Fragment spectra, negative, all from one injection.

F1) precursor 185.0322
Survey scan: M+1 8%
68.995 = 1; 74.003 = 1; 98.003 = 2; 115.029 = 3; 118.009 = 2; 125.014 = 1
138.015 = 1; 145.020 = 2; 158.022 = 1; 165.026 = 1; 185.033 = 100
Ion formula probably C8H4F3N2-. (p = 0.51). Eluted at 0.4 min. CE 57.
Annotated peaks: 68.995 = CF3-; 138.015 = C7H2F2N- (loss of CH2FN); 158.022 = C7H3F3N- (loss of HCN); 165.026 = C8H3F2N2- (loss of HF); 185.033 = precursor

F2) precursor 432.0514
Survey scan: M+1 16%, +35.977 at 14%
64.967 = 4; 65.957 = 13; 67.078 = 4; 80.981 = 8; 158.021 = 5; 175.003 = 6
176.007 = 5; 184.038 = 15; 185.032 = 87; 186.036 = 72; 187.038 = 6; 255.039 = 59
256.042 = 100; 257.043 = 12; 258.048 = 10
Tentative formulas, best first: C14H14N3O13- 0.29. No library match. Eluted at 0.4 min. CE 57.

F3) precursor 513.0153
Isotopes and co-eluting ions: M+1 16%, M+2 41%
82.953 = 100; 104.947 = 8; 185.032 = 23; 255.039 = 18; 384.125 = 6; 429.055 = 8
Tentative formulas, best first: C23H14ClN2O8S- 0.16. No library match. Eluted at 0.4 min. CE 57.

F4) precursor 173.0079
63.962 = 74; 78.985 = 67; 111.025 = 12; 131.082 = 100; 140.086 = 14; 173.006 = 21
Ion formula probably C7H6FO2S-. (p = 0.67). Eluted at 0.4 min. CE 57.
Annotated peaks: 78.985 = CH3O2S- (loss of C6H3F); 111.025 = C6H4FO- (loss of CH2OS); 173.006 = precursor
Candidates for C7H7FO2S [M-H]-, with the chance of each: 1-fluoro-4-methylsulfonylbenzene, CS(=O)(=O)c1ccc(F)cc1: 48%; 1-fluoro-3-methylsulfonylbenzene, CS(=O)(=O)c1cccc(F)c1: 4%; something else: 48%

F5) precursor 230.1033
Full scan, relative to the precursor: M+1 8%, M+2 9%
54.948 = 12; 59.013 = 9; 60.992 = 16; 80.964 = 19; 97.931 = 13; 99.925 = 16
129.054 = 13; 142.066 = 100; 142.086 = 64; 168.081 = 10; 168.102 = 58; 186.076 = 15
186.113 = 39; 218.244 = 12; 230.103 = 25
Likely formula C10H17NO5 ([M-H]-, ion C10H16NO5-). Class: Carboxylic acids and derivatives. (p = 0.72). Eluted at 0.6 min. CE 57.
Annotated peaks: 59.013 = C2H3O2-; 60.992 = CHO3-; 129.054 = C6H9O3-; 142.086 = C7H12NO2- (loss of C3H4O3); 168.102 = C9H14NO2- (loss of CH2O3); 186.076 = C8H12NO4- (loss of C2H4O); 186.113 = C9H16NO3- (loss of CO2); 230.103 = precursor

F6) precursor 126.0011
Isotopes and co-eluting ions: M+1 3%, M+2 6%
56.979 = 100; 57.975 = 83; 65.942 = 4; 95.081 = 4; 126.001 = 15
Likely formula C5H5NOS ([M-H]-, ion C5H4NOS-). (p = 0.83). Eluted at 0.8 min. CE 57.
Annotated peaks: 56.979 = C2HS- (loss of C3H3NO); 57.975 = CNS- (loss of C4H4O); 126.001 = precursor

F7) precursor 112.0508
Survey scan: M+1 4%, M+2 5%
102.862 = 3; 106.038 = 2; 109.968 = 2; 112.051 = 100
Ion formula probably C4H6N3O-. Eluted at 1.7 min. CE 57.

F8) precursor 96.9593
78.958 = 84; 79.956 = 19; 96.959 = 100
Reads as inorganic or metal-containing ion. (p = 0.65). Eluted at 3.1 min. CE 57.

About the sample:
Mass spectrometer: Thermo Q Exactive HF hybrid Orbitrap
Sample: dose: 20 µM; material: bacterial growth medium; run type: medium control; medium: Brain Heart Infusion; chromatography: HILIC; ACQUITY UPLC BEH Amide (150 x 2.1mm,1.7um); sample source: bacterial growth media
Title: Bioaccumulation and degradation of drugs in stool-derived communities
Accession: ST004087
